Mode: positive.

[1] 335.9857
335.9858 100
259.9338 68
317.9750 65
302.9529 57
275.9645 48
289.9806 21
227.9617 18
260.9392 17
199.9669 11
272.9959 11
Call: Reads as inorganic or metal-containing ion. Estimated probability 0.80. tR 7.0 min.

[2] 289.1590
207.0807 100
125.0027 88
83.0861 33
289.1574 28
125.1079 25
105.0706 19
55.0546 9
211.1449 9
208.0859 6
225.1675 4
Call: Ion formula probably C13H25N2O3S+. Estimated probability 0.67. tR 7.1 min.
Possible structures for C13H24N2O3S [M+H]+ (probability): 46% (cyclohexylamino)-cyclohexyliminomethanesulfonic acid, O=S(=O)(O)C(=NC1CCCCC1)NC1CCCCC1 | 54% other

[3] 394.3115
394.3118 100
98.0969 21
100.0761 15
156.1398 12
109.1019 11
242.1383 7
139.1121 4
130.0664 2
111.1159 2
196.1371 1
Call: Ion formula probably C27H40NO+. Estimated probability 0.54. tR 7.4 min.

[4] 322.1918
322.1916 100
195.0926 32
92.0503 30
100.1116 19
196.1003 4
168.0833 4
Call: Ion formula probably C20H24N3O+. Estimated probability 0.87. tR 7.8 min.

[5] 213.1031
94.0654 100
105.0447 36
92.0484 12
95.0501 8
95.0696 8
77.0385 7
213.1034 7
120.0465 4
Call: [M+H]+ of C13H12N2O, probably 1,3-Diphenylurea, O=C(Nc1ccccc1)Nc1ccccc1. Class: Benzene and substituted derivatives. Estimated probability 0.89. tR 7.8 min.
Possible structures for C13H12N2O [M+H]+ (probability): 89% 1,3-Diphenylurea, O=C(Nc1ccccc1)Nc1ccccc1 | 3% N,2-diphenyloxaziridin-3-amine, c1ccc(NC2ON2c2ccccc2)cc1 | 8% other

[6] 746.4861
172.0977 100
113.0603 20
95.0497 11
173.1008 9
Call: Small ions: 172.0977 C8H14NO3+, 113.0603 C6H9O2+, 95.0497 C6H7O+. Candidate ion formulas, none certain: C39H72NO10S+ 0.11. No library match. tR 8.1 min.

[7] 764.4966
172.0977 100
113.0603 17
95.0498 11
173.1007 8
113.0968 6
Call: Small ions: 172.0977 C8H14NO3+, 113.0603 C6H9O2+, 95.0498 C6H7O+. No formula scored well. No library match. tR 8.1 min.

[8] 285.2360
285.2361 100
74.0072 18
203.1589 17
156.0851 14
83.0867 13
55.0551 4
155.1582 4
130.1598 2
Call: Likely formula C16H32N2S ([M+H]+, ion C16H33N2S+). Estimated probability 0.70. tR 8.3 min.
Possible structures for C16H32N2S [M+H]+ (probability): 10% CCCCCCCCNC(=S)N(C)C1CCCCC1 (in silico) | 3% CC(C)CN(CC(C)C)C(=S)N(C)C1CCCCC1 (in silico) | 87% other

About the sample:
Organism: Streptomyces sp. BRA-346
Mass spectrometer: ESI-qQTOF Impact II
Treatment: sodium butyrate
Method: positive mode UPLC-MS/MS
Dose: 50 uM
Extract: ethyl acetate crude extract
Title: Streptomyces sp. BRA-346 ChemicalElicitation Sup
Tags: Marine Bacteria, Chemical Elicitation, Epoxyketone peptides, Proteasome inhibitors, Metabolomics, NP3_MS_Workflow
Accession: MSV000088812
